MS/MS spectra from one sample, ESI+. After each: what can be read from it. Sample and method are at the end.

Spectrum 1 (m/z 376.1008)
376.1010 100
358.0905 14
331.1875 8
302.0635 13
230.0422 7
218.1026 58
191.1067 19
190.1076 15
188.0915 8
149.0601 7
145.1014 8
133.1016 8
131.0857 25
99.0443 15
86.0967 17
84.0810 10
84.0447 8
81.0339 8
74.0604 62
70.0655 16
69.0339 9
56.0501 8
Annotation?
Ion formula probably C16H19NNaO8+. Another ion of the same compound would help confirm this. It comes off at 111 s.
Peak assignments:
- m/z 376.1010 C16H19NNaO8+ precursor
- m/z 358.0905 C16H17NNaO7+ (H2O lost)
- m/z 302.0635 C13H13NNaO6+ (C3H6O2 lost)
- m/z 230.0422 C10H9NNaO4+ (C6H10O4 lost)
- m/z 218.1026 C9H16NO5+ (C7H3NaO3 lost)
- m/z 191.1067 C12H15O2+ (C4H4NNaO6 lost)
- m/z 190.1076 C8H16NO4+ (C8H3NaO4 lost)
- m/z 188.0915 C8H14NO4+ (C8H5NaO4 lost)
- m/z 149.0601 C9H9O2+
- m/z 145.1014 C11H13+
- m/z 133.1016 C10H13+
- m/z 131.0857 C10H11+
- m/z 99.0443 C5H7O2+
- m/z 86.0967 C5H12N+
- m/z 84.0810 C5H10N+
- m/z 84.0447 C4H6NO+
- m/z 81.0339 C5H5O+
- m/z 74.0604 C3H8NO+
- m/z 70.0655 C4H8N+
- m/z 69.0339 C4H5O+
- m/z 56.0501 C3H6N+

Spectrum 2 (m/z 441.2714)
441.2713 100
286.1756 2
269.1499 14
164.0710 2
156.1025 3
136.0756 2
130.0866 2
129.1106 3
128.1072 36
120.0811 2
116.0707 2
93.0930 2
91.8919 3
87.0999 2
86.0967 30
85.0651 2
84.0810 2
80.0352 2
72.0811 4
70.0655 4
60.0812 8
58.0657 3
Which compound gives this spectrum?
Ion formula probably C21H37N4O6+. Another ion of the same compound would help confirm this. It comes off at 108 s.
Peak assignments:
- m/z 441.2713 C21H37N4O6+ precursor
- m/z 269.1499 C13H21N2O4+ (C8H16N2O2 lost)
- m/z 164.0710 C9H10NO2+
- m/z 156.1025 C8H14NO2+
- m/z 136.0756 C8H10NO+
- m/z 130.0866 C6H12NO2+
- m/z 128.1072 C7H14NO+
- m/z 120.0811 C8H10N+
- m/z 116.0707 C5H10NO2+
- m/z 86.0967 C5H12N+
- m/z 85.0651 C5H9O+
- m/z 84.0810 C5H10N+
- m/z 80.0352 CH6NO3+
- m/z 72.0811 C4H10N+
- m/z 70.0655 C4H8N+
- m/z 60.0812 C3H10N+
- m/z 58.0657 C3H8N+

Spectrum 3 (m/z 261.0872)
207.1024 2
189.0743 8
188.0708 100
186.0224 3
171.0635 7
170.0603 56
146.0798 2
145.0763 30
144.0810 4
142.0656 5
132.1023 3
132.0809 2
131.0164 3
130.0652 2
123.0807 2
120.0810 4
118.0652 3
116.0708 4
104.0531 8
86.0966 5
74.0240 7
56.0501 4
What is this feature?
[M+H]+ of C13H12N2O4, probably O=C(O)C1Cc2c([nH]c3ccccc23)C(C(=O)O)N1. It comes off at 109 s.
Peak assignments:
- m/z 188.0708 C11H10NO2+ (C2H3NO2 lost)
- m/z 170.0603 C11H8NO+ (C2H5NO3 lost)
- m/z 145.0763 C9H9N2+ (C4H4O4 lost)
- m/z 142.0656 C10H8N+ (C3H5NO4 lost)
- m/z 74.0240 C2H4NO2+ (C11H9NO2 lost)
- m/z 56.0501 C3H6N+
Ranked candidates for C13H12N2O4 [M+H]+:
- O=C(O)C1Cc2c([nH]c3ccccc23)C(C(=O)O)N1, p=0.71
- not listed, p=0.29

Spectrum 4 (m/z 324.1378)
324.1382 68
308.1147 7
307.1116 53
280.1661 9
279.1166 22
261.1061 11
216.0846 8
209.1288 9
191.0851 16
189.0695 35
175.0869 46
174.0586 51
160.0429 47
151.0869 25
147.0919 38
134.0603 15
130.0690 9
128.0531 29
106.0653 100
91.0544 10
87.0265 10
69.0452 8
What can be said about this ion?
[M+H]+ of C15H21N3O3S, probably CC1(C)SC(CNC(=O)C(N)c2ccccc2)NC1C(=O)O. Class: Carboxylic acids and derivatives. It comes off at 112 s.
Peak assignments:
- m/z 324.1382 C15H22N3O3S+ precursor
- m/z 307.1116 C15H19N2O3S+ (NH3 lost)
- m/z 280.1661 C14H22N3O3+ (CS lost)
- m/z 279.1166 C14H19N2O2S+ (CH3NO lost)
- m/z 261.1061 C14H17N2OS+ (CH5NO2 lost)
- m/z 216.0846 C13H14NS+ (C2H8N2O3 lost)
- m/z 209.1288 C11H17N2O2+ (C4H5NOS lost)
- m/z 191.0851 C7H15N2O2S+ (*NCC1NC(C(=O)O)C(C)(C)S1)
- m/z 189.0695 C7H13N2O2S+ (*NCC1NC(C(=O)O)C(C)(C)S1)
- m/z 175.0869 C10H11N2O+ (C5H11NO2S lost)
- m/z 174.0586 C7H12NO2S+ (*CC1NC(C(=O)O)C(C)(C)S1)
- m/z 160.0429 C6H10NO2S+ (*C1NC(C(=O)O)C(C)(C)S1)
- m/z 151.0869 C8H11N2O+ (*NC(=O)C(N)c1ccccc1)
- m/z 147.0919 C9H11N2+ (C6H11NO3S lost)
- m/z 134.0603 C8H8NO+ (*C(=O)C(N)c1ccccc1)
- m/z 130.0690 C6H12NS+ (C9H10N2O3 lost)
- m/z 128.0531 C6H10NS+ (C9H12N2O3 lost)
- m/z 106.0653 C7H8N+ (*C(N)c1ccccc1)
- m/z 91.0544 C7H7+ benzyl/tropylium
- m/z 87.0265 C4H7S+
- m/z 69.0452 C3H5N2+
Ranked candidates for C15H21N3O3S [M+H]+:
- CC1(C)SC(CNC(=O)C(N)c2ccccc2)NC1C(=O)O, p=0.71
- not listed, p=0.29

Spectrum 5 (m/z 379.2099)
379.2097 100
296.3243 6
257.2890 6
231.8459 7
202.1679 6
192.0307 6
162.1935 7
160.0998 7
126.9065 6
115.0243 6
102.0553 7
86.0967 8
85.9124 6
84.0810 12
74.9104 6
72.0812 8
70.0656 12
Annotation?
Tentatively Pentosidine, NC(CCCCn1cccc2nc(NCCCC(N)C(=O)O)nc1-2)C(=O)O (C17H26N6O4, [M+H]+). It comes off at 107 s.
Peak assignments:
- m/z 379.2097 C17H27N6O4+ precursor
- m/z 160.0998 C10H12N2+•
- m/z 102.0553 C4H8NO2+
- m/z 86.0967 C5H12N+
- m/z 84.0810 C5H10N+
- m/z 72.0812 C4H10N+
- m/z 70.0656 C4H8N+
Ranked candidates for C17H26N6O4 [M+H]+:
- Pentosidine, NC(CCCCn1cccc2nc(NCCCC(N)C(=O)O)nc1-2)C(=O)O, p=0.55
- not listed, p=0.45

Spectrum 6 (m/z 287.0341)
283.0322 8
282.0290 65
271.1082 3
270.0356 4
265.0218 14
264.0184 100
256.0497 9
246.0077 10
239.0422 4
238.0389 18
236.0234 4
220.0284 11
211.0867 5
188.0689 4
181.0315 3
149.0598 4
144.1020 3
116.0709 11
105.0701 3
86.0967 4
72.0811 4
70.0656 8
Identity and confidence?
Low-mass fragments fit 70.0656 C4H8N+. It comes off at 116 s.

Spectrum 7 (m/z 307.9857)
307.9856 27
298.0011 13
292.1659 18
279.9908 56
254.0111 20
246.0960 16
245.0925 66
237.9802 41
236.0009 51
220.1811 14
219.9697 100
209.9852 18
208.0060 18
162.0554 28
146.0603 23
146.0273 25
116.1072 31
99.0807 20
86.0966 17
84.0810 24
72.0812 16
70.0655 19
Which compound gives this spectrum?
Probably not a sample metabolite as such: iron adduct ion, FeC11H10NO6+. A better scan would help confirm this. It comes off at 116 s.

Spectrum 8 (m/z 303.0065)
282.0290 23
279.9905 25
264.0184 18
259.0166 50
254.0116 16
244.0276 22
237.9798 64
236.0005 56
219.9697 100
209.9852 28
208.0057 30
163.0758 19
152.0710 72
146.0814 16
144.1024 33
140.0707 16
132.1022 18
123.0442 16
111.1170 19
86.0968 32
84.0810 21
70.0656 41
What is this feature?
Neutral losses: CO2 to 259.0166. Low-mass fragments fit 86.0968 C5H12N+, 84.0810 C5H10N+, 70.0656 C4H8N+. Possible markers: 86.0968 (leucine or isoleucine immonium), 84.0810 (lysine or pipecolate immonium), 70.0656 (proline immonium). It comes off at 116 s.

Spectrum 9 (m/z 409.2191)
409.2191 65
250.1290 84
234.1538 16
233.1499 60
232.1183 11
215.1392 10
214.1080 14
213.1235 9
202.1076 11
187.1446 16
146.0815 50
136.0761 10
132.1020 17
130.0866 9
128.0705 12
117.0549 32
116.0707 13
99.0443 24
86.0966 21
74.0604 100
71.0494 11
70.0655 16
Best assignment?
Ion formula probably C17H33N2O9+. It comes off at 108 s.
Peak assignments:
- m/z 409.2191 C17H33N2O9+ precursor
- m/z 250.1290 C10H20NO6+ (C7H13NO3 lost)
- m/z 233.1499 C10H21N2O4+ (C7H12O5 lost)
- m/z 232.1183 C10H18NO5+ (C7H15NO4 lost)
- m/z 215.1392 C10H19N2O3+ (C7H14O6 lost)
- m/z 214.1080 C10H16NO4+ (C7H17NO5 lost)
- m/z 213.1235 C10H17N2O3+ (C7H16O6 lost)
- m/z 202.1076 C9H16NO4+
- m/z 187.1446 C9H19N2O2+
- m/z 146.0815 C6H12NO3+
- m/z 136.0761 C8H10NO+
- m/z 132.1020 C6H14NO2+
- m/z 130.0866 C6H12NO2+
- m/z 128.0705 C6H10NO2+
- m/z 117.0549 C5H9O3+
- m/z 116.0707 C5H10NO2+
- m/z 99.0443 C5H7O2+
- m/z 86.0966 C5H12N+
- m/z 74.0604 C3H8NO+
- m/z 71.0494 C4H7O+
- m/z 70.0655 C4H8N+

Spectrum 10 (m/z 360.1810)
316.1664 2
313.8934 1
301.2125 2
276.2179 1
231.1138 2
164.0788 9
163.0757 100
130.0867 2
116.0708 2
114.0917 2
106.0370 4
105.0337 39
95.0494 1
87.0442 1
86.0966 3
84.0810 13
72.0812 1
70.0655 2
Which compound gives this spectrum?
Tentatively Di(propylene glycol) dibenzoate, CC(COCC(C)OC(=O)c1ccccc1)OC(=O)c1ccccc1 (C20H22O5, [M+NH4]+). Class: Benzene and substituted derivatives. It comes off at 109 s.
Peak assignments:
- m/z 163.0757 C10H11O2+ (C10H15NO3 lost)
- m/z 105.0337 C7H5O+
Ranked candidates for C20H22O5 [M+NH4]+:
- Di(propylene glycol) dibenzoate, CC(COCC(C)OC(=O)c1ccccc1)OC(=O)c1ccccc1, p=0.62
- 2-(2-benzoyloxypropoxy)propyl benzoate, CC(COC(=O)c1ccccc1)OCC(C)OC(=O)c1ccccc1, p=0.14
- 2-(1-benzoyloxypropan-2-yloxy)propyl benzoate, CC(COC(=O)c1ccccc1)OC(C)COC(=O)c1ccccc1, p=0.06
- 3-(3-benzoyloxypropoxy)propyl benzoate, O=C(OCCCOCCCOC(=O)c1ccccc1)c1ccccc1, p=0.04
- not listed, p=0.14

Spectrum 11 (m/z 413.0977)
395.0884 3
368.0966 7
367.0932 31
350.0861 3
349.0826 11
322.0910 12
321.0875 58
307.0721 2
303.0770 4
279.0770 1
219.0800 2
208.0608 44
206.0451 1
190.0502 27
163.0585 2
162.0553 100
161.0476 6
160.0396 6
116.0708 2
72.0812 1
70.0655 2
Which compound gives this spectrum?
Ion formula probably C20H17N2O8+. It comes off at 113 s.
Peak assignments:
- m/z 367.0932 C19H15N2O6+ (CH2O2 lost)
- m/z 349.0826 C19H13N2O5+ (CH2O2 + H2O lost)
- m/z 321.0875 C18H13N2O4+ (C2H4O4 lost)
- m/z 208.0608 C10H10NO4+
- m/z 190.0502 C10H8NO3+
- m/z 162.0553 C9H8NO2+
- m/z 160.0396 C9H6NO2+

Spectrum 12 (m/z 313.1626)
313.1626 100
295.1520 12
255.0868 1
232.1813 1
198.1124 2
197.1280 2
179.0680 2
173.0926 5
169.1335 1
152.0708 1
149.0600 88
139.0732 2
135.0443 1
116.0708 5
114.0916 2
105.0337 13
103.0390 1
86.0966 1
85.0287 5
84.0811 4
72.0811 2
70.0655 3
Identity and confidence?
Neutral losses: H2O to 295.1520. Low-mass fragments fit 116.0708 C5H10NO2+, 85.0287 C4H5O2+. Candidate ion formulas, none certain: C14H26NaO6+, score 0.15. It comes off at 117 s.

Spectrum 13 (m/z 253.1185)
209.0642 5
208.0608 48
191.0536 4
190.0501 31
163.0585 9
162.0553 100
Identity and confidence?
C12H17N2O4+; most likely C12H13NO4 as [M+NH4]+. No structure assigned. It comes off at 112 s.
Peak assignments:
- m/z 208.0608 C10H10NO4+ (C2H7N lost)
- m/z 190.0501 C10H8NO3+ (C2H9NO lost)
- m/z 162.0553 C9H8NO2+ (C3H9NO2 lost)

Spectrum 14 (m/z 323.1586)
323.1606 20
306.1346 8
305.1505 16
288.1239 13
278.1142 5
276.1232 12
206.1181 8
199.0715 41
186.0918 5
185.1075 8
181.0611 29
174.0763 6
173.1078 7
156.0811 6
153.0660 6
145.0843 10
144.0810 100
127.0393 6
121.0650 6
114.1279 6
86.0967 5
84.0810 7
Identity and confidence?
Ion formula probably C14H24N2NaO5+. Another ion of the same compound would help confirm this. It comes off at 109 s.
Peak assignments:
- m/z 323.1606 C14H24N2NaO5+ precursor
- m/z 206.1181 C12H16NO2+ (C2H8NNaO3 lost)
- m/z 199.0715 C8H11N2O4+ (C6H13NaO lost)
- m/z 186.0918 C12H12NO+ (C2H12NNaO4 lost)
- m/z 185.1075 C12H13N2+ (C2H11NaO5 lost)
- m/z 181.0611 C8H9N2O3+ (C6H15NaO2 lost)
- m/z 174.0763 C7H12NO4+ (C7H12NNaO lost)
- m/z 173.1078 C11H13N2+ (C3H11NaO5 lost)
- m/z 156.0811 C11H10N+ (C3H14NNaO5 lost)
- m/z 153.0660 C7H9N2O2+ (C7H15NaO3 lost)
- m/z 144.0810 C10H10N+ (C4H14NNaO5 lost)
- m/z 127.0393 C6H7O3+ (C8H17N2NaO2 lost)
- m/z 121.0650 C8H9O+
- m/z 114.1279 C7H16N+
- m/z 86.0967 C5H12N+
- m/z 84.0810 C5H10N+

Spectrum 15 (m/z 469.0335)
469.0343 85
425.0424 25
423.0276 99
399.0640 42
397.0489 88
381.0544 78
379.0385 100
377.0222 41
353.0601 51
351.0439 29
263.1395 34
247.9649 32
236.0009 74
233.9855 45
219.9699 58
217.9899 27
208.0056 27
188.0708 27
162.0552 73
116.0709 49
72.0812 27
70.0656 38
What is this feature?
Neutral losses: CH2O2 to 423.0276. Low-mass fragments fit 116.0709 C5H10NO2+, 72.0812 C4H10N+, 70.0656 C4H8N+. Possible markers: 70.0656 (proline immonium). It comes off at 113 s.

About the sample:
Organism or sample type: Mus musculus
Acquired on: Q Exactive
This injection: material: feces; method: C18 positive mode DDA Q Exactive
Data set: Maternal Infant Mouse Antibiotics
